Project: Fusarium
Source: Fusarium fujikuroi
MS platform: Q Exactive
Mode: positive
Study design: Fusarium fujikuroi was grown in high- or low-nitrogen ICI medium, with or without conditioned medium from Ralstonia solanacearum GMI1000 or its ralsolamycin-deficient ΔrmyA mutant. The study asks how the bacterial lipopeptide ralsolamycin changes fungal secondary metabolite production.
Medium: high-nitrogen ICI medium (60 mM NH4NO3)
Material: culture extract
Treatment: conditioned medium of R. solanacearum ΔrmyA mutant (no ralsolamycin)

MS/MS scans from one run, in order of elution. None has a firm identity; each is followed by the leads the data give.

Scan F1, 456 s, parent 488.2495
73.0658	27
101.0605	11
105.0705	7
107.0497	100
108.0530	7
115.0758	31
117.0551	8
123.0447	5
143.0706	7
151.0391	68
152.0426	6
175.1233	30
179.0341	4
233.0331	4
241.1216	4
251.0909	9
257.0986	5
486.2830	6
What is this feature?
Low-mass fragments fit 117.0551 C5H9O3+, 105.0705 C8H9+, 101.0605 C5H9O2+, 73.0658 C4H9O+. Formula: undetermined. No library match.

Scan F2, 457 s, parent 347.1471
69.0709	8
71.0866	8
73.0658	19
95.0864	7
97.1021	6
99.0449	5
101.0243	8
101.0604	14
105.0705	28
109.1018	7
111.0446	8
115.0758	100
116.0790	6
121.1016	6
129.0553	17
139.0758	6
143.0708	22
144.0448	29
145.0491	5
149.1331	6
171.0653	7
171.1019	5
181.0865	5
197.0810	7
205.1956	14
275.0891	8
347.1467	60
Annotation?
Low-mass fragments fit 149.1331 C11H17+, 121.1016 C9H13+, 109.1018 C8H13+, 105.0705 C8H9+, 101.0604 C5H9O2+, 101.0243 C4H5O3+, 99.0449 C5H7O2+, 97.1021 C7H13+, 95.0864 C7H11+, 73.0658 C4H9O+, 71.0866 C5H11+, 69.0709 C5H9+. Formula: undetermined. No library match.

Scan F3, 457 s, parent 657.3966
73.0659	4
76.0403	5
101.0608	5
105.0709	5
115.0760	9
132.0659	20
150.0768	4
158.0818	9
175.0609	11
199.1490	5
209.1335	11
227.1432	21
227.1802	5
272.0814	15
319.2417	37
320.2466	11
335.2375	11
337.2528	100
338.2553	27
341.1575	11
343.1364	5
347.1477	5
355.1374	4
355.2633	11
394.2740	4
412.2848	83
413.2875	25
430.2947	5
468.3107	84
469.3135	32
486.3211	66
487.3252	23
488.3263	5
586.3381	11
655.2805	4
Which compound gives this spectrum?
Best ion formula, uncertain: C33H57N2O11+. Another ion of the same compound would help confirm this. (p = 0.60).
Annotated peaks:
73.0659 C4H9O+
76.0403 C2H6NO2+
101.0608 C5H9O2+
105.0709 C8H9+
115.0760 C6H11O2+
132.0659 C5H10NO3+
150.0768 C5H12NO4+
158.0818 C7H12NO3+
175.0609 C7H11O5+
199.1490 C15H19+
209.1335 C16H17+
227.1432 C16H19O+
227.1802 C17H23+
272.0814 C14H12N2O4+•
319.2417 C24H31+
335.2375 C24H31O+
337.2528 C24H33O+
341.1575 C12H25N2O9+
347.1477 C14H23N2O8+
355.1374 C12H23N2O10+
355.2633 C24H35O2+
412.2848 C23H40O6+•
468.3107 C26H44O7+•
486.3211 C26H46O8+•
586.3381 C33H48NO8+

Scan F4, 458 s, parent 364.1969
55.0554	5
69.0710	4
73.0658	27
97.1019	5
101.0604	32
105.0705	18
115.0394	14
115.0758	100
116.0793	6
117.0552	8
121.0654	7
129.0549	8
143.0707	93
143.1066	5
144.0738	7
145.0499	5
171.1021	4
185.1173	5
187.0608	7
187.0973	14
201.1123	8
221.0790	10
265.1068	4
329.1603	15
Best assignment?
Ion C16H30NO8+, likely [M+NH4]+ of C16H26O8; structure open. (p = 0.78).
Annotated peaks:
55.0554 C4H7+
69.0710 C5H9+
73.0658 C4H9O+
97.1019 C7H13+
101.0604 C5H9O2+
105.0705 C8H9+
115.0394 C5H7O3+
115.0758 C6H11O2+
117.0552 C5H9O3+
121.0654 C8H9O+
129.0549 C6H9O3+
143.1066 C8H15O2+
145.0499 C6H9O4+
171.1021 C9H15O3+
185.1173 C10H17O3+
187.0608 C8H11O5+
187.0973 C9H15O4+
201.1123 C10H17O4+
265.1068 C14H17O5+
329.1603 C16H25O7+

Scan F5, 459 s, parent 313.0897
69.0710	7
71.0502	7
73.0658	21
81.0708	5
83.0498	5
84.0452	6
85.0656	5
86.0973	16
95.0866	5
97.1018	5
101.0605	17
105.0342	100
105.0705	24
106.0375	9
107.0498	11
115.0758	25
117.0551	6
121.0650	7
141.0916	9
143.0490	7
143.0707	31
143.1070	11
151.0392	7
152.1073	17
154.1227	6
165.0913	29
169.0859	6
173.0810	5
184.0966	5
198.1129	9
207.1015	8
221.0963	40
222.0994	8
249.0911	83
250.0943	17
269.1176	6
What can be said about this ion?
Low-mass fragments fit 117.0551 C5H9O3+, 107.0498 C7H7O+, 105.0705 C8H9+, 101.0605 C5H9O2+, 97.1018 C7H13+, 95.0866 C7H11+, 86.0973 C5H12N+, 84.0452 C4H6NO+, 83.0498 C5H7O+, 73.0658 C4H9O+, 71.0502 C4H7O+, 69.0710 C5H9+. Commonly read as 86.0973 (leucine or isoleucine immonium), though other structures fit. Formula: undetermined. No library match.

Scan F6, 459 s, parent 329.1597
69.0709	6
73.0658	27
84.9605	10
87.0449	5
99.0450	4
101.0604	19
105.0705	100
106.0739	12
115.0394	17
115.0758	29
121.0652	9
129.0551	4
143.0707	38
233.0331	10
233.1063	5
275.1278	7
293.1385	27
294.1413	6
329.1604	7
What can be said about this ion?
Precursor loses 2 H2O to 293.1385. Formula candidates: C16H25O7+ (score 0.69, explains 75%). Top candidate: [M+H]+ of C16H24O7. If C16H25O7+: assigned ions: 293.1385 C16H21O5+, 275.1278 C16H19O4+, 129.0551 C6H9O3+, 121.0652 C8H9O+, 115.0758 C6H11O2+, 115.0394 C5H7O3+, 105.0705 C8H9+, 101.0604 C5H9O2+, 99.0450 C5H7O2+, 87.0449 C4H7O2+, 73.0658 C4H9O+, 69.0709 C5H9+. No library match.

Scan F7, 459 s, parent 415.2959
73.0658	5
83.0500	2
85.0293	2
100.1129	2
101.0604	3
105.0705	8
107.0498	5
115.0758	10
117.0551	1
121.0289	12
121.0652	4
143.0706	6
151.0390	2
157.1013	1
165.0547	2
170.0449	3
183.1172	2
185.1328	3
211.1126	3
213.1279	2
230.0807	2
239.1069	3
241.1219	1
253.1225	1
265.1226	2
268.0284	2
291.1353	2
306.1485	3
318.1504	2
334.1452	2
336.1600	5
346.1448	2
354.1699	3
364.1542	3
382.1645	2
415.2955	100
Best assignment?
Low-mass fragments fit 157.1013 C12H13+, 117.0551 C5H9O3+, 107.0498 C7H7O+, 105.0705 C8H9+, 101.0604 C5H9O2+, 100.1129 C6H14N+, 85.0293 C4H5O2+, 83.0500 C5H7O+, 73.0658 C4H9O+. Formula candidates: C25H39N2O3+ (score 0.25, explains 66%). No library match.

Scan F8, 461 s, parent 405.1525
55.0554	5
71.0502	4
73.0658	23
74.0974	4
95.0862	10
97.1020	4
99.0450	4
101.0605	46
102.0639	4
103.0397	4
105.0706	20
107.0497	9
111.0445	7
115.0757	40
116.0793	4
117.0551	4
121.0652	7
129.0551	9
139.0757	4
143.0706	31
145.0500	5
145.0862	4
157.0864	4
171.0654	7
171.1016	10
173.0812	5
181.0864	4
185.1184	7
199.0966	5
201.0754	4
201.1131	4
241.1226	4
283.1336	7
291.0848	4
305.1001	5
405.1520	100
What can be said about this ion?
Low-mass fragments fit 117.0551 C5H9O3+, 105.0706 C8H9+, 103.0397 C4H7O3+, 101.0605 C5H9O2+, 99.0450 C5H7O2+, 97.1020 C7H13+, 95.0862 C7H11+, 74.0974 C4H12N+, 73.0658 C4H9O+, 71.0502 C4H7O+, 55.0554 C4H7+. Formula candidates: C21H25O8+ (score 0.18, explains 97%); C19H26NaO8+ (score 0.15, explains 100%). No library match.
